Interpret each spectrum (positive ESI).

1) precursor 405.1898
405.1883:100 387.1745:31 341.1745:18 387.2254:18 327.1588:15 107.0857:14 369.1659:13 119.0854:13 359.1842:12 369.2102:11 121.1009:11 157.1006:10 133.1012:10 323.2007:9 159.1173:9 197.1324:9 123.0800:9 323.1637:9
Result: Neutral losses: CH2O2 to 359.1842, CH2O2 + H2O to 341.1745. Fragments with one fitting formula: 159.1173 C12H15+, 157.1006 C12H13+, 133.1012 C10H13+, 121.1009 C9H13+, 119.0854 C9H11+, 107.0857 C8H11+. Eluted at 451 s.

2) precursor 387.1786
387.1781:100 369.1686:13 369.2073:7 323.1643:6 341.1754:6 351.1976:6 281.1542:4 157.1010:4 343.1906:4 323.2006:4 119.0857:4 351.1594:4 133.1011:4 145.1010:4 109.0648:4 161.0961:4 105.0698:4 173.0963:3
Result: Ion formula probably C22H27O6+. This scan alone may not settle the call. Eluted at 448 s.
Peaks: 105.0698 = C8H9+; 109.0648 = C7H9O+; 119.0857 = C9H11+; 133.1011 = C10H13+; 145.1010 = C11H13+; 157.1010 = C12H13+; 161.0961 = C11H13O+; 173.0963 = C12H13O+; 281.1542 = C19H21O2+; 323.1643 = C21H23O3+; 341.1754 = C21H25O4+; 343.1906 = C21H27O4+; 351.1594 = C22H23O4+; 369.1686 = C22H25O5+; 387.1781 = C22H27O6+ (precursor)

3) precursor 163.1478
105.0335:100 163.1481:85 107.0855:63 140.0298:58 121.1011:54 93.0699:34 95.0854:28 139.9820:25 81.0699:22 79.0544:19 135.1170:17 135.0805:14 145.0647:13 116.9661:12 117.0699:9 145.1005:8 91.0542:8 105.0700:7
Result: Ion formula C12H19+; adduct and structure open. Possibly formed in the source. Eluted at 447 s.
Peaks: 79.0544 = C6H7+; 81.0699 = C6H9+; 91.0542 = C7H7+; 93.0699 = C7H9+; 95.0854 = C7H11+; 105.0700 = C8H9+; 107.0855 = C8H11+; 121.1011 = C9H13+; 135.1170 = C10H15+; 163.1481 = C12H19+ (precursor)

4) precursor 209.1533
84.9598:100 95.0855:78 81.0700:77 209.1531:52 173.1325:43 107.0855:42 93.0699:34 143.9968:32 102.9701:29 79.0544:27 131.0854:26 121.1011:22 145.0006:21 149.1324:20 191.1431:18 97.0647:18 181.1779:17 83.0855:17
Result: Ion formula C13H21O2+; adduct and structure open. Eluted at 444 s.
Peaks: 79.0544 = C6H7+; 81.0700 = C6H9+; 83.0855 = C6H11+; 93.0699 = C7H9+; 95.0855 = C7H11+; 97.0647 = C6H9O+; 107.0855 = C8H11+; 121.1011 = C9H13+; 131.0854 = C10H11+; 149.1324 = C11H17+; 173.1325 = C13H17+; 191.1431 = C13H19O+; 209.1531 = C13H21O2+ (precursor)

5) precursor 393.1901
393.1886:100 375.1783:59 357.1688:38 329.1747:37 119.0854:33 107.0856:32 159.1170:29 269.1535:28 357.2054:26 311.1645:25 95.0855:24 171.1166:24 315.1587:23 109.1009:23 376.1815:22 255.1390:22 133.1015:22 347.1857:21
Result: Ion C21H29O7+, likely [M+H]+ of C21H28O7; structure open. Eluted at 445 s.
Peaks: 95.0855 = C7H11+; 107.0856 = C8H11+; 109.1009 = C8H13+; 119.0854 = C9H11+; 133.1015 = C10H13+; 159.1170 = C12H15+; 171.1166 = C13H15+; 255.1390 = C17H19O2+; 269.1535 = C18H21O2+; 311.1645 = C20H23O3+; 315.1587 = C19H23O4+; 329.1747 = C20H25O4+; 347.1857 = C20H27O5+; 357.1688 = C21H25O5+; 393.1886 = C21H29O7+ (precursor)

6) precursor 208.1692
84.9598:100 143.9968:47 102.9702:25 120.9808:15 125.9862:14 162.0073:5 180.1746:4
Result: Ion formula C13H22NO+; adduct and structure open. This ion alone may not settle the call. Some main peaks are unassigned, so the spectrum may be mixed. Eluted at 447 s.

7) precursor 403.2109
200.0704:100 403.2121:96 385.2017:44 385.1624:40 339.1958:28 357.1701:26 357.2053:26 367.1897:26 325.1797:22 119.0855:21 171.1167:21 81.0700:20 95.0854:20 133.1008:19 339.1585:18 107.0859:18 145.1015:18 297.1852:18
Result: Ion formula C23H31O6+; adduct and structure open. This scan alone may not settle the call. Eluted at 441 s.
Peaks: 81.0700 = C6H9+; 95.0854 = C7H11+; 107.0859 = C8H11+; 119.0855 = C9H11+; 133.1008 = C10H13+; 145.1015 = C11H13+; 171.1167 = C13H15+; 297.1852 = C20H25O2+; 325.1797 = C21H25O3+; 339.1585 = C21H23O4+; 339.1958 = C22H27O3+; 357.1701 = C21H25O5+; 357.2053 = C22H29O4+; 367.1897 = C23H27O4+; 385.2017 = C23H29O5+; 403.2121 = C23H31O6+ (precursor)

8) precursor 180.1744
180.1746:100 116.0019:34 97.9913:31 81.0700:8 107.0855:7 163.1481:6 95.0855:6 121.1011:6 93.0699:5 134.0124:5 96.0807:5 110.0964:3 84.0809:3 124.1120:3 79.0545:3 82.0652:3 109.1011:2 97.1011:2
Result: Ion formula C12H22N+; adduct and structure open. This scan alone may not settle the call. Eluted at 446 s.

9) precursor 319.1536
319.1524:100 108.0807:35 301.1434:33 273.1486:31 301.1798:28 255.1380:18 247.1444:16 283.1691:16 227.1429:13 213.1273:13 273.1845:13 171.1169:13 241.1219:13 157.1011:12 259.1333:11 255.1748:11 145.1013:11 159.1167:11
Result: Ion formula C18H23O5+; adduct and structure open. Eluted at 442 s.
Peaks: 145.1013 = C11H13+; 157.1011 = C12H13+; 159.1167 = C12H15+; 171.1169 = C13H15+; 213.1273 = C15H17O+; 227.1429 = C16H19O+; 241.1219 = C16H17O2+; 255.1380 = C17H19O2+; 259.1333 = C16H19O3+; 273.1486 = C17H21O3+; 301.1434 = C18H21O4+; 319.1524 = C18H23O5+ (precursor)

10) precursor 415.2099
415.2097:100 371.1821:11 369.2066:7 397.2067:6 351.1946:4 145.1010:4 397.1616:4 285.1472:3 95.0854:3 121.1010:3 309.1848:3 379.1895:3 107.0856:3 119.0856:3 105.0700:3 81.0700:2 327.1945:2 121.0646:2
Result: Ion formula probably C22H32NaO6+. This scan alone may not settle the call. Eluted at 441 s.
Candidates for C22H32O6 [M+Na]+, with the chance of each: Ajugarin II, CC(=O)OCC12C(O)CC(C)C(C)(CCC3=CC(=O)OC3)C1CCCC21CO1, p=7%; Blinin, CC(=O)OCC12CCC(C)C(C)(CCC3=CC(=O)OC3)C1CC(O)C=C2CO, p=5%; something else, p=88%
Peaks: 81.0700 = C6H9+; 95.0854 = C7H11+; 105.0700 = C8H9+; 107.0856 = C8H11+; 119.0856 = C9H11+; 121.0646 = C8H9O+; 121.1010 = C9H13+; 145.1010 = C11H13+; 285.1472 = C16H22NaO3+; 309.1848 = C21H25O2+; 327.1945 = C21H27O3+; 371.1821 = C20H28NaO5+; 415.2097 = C22H32NaO6+ (precursor)

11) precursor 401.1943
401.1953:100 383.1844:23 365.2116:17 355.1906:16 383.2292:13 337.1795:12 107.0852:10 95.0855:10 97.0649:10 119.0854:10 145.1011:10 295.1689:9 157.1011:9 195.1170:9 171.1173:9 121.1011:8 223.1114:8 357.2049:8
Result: Ion C23H29O6+, likely [M+H]+ of C23H28O6; structure open. This scan alone may not settle the call. Eluted at 444 s.
Candidates for C23H28O6 [M+H]+, with the chance of each: CC12CCC(=O)C=C1CC(C(=O)O)C1C3CCC4(CCC(=O)O4)C3(C)CC3OC312, p=26%; CC12CC3OC34C(C3CC5(CC(=O)CCC54C)OC3=O)C1CCC21CCC(=O)O1, p=5%; CC12CCC(=O)C=C1CC(C(=O)O)C1C2C(=O)CC2(C)C1CCC21CCC(=O)O1, p=4%; CC12CCC(=O)C=C1C(O)C1C(=O)OC23CCC2(C)C(CCC24CCC(=O)O4)C13, p=3%; something else, p=62%
Peaks: 95.0855 = C7H11+; 97.0649 = C6H9O+; 107.0852 = C8H11+; 119.0854 = C9H11+; 121.1011 = C9H13+; 145.1011 = C11H13+; 157.1011 = C12H13+; 171.1173 = C13H15+; 195.1170 = C15H15+; 223.1114 = C16H15O+; 295.1689 = C20H23O2+; 337.1795 = C22H25O3+; 355.1906 = C22H27O4+; 357.2049 = C22H29O4+; 383.1844 = C23H27O5+; 401.1953 = C23H29O6+ (precursor)

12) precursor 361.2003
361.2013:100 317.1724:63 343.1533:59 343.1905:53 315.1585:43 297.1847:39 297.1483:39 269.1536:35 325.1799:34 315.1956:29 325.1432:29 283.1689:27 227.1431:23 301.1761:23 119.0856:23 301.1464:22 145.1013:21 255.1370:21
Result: Ion formula C21H29O5+; adduct and structure open. Eluted at 443 s.
Candidates for C21H28O5 [M+H]+, with the chance of each: Aldosterone, CC12CCC(=O)C=C1CCC1C2C(O)CC2(C=O)C(C(=O)CO)CCC12, p=20%; C=C1CC23CC1(C)CCC2C12CCC(O)C(C)(C(=O)O1)C2C3C(=O)OC, p=4%; something else, p=76%
Peaks: 119.0856 = C9H11+; 145.1013 = C11H13+; 227.1431 = C16H19O+; 255.1370 = C17H19O2+; 269.1536 = C18H21O2+; 283.1689 = C19H23O2+; 297.1483 = C19H21O3+; 297.1847 = C20H25O2+; 315.1585 = C19H23O4+; 315.1956 = C20H27O3+; 325.1799 = C21H25O3+; 343.1905 = C21H27O4+; 361.2013 = C21H29O5+ (precursor)

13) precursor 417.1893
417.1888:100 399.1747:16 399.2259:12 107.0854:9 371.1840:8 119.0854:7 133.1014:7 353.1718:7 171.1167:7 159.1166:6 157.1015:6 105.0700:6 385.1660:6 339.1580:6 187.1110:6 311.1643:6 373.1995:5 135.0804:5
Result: Ion formula probably C23H29O7+. Eluted at 448 s.
Peaks: 105.0700 = C8H9+; 107.0854 = C8H11+; 119.0854 = C9H11+; 133.1014 = C10H13+; 135.0804 = C9H11O+; 157.1015 = C12H13+; 159.1166 = C12H15+; 171.1167 = C13H15+; 187.1110 = C13H15O+; 311.1643 = C20H23O3+; 339.1580 = C21H23O4+; 371.1840 = C22H27O5+; 373.1995 = C22H29O5+; 385.1660 = C22H25O6+; 417.1888 = C23H29O7+ (precursor)

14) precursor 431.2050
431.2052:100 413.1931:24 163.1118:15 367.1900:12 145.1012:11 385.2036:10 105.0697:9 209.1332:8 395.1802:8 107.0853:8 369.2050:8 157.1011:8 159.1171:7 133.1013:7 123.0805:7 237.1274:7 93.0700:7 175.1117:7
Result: Ion C24H31O7+, likely [M+H]+ of C24H30O7; structure open. This scan alone may not settle the call. Eluted at 442 s.
Peaks: 93.0700 = C7H9+; 105.0697 = C8H9+; 107.0853 = C8H11+; 123.0805 = C8H11O+; 133.1013 = C10H13+; 145.1012 = C11H13+; 157.1011 = C12H13+; 159.1171 = C12H15+; 163.1118 = C11H15O+; 175.1117 = C12H15O+; 209.1332 = C16H17+; 237.1274 = C17H17O+; 367.1900 = C23H27O4+; 369.2050 = C23H29O4+; 431.2052 = C24H31O7+ (precursor)

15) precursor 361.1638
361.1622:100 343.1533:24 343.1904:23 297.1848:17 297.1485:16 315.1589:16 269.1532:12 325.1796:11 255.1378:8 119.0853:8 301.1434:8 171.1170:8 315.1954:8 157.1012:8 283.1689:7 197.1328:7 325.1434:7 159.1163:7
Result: Neutral losses: H2O to 343.1533, CH2O2 to 315.1589, C2H4O2 to 301.1434, CH2O2 + H2O to 297.1485. Fragments with one fitting formula: 171.1170 C13H15+, 159.1163 C12H15+, 157.1012 C12H13+, 119.0853 C9H11+. Eluted at 449 s.

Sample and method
Source given for the study: environmental samples
Instrument: Q Exactive
Preparation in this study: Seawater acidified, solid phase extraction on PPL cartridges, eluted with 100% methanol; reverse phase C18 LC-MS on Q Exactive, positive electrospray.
This injection: extract: solid phase extraction (PPL), methanol; method: C18 reverse phase, Q Exactive, positive ESI; material: dissolved organic matter from seawater (PPL extract); setting: oxycline
Dataset: Lab ETNP 2017 and 2018
Keywords: DOM, marine metabolomes
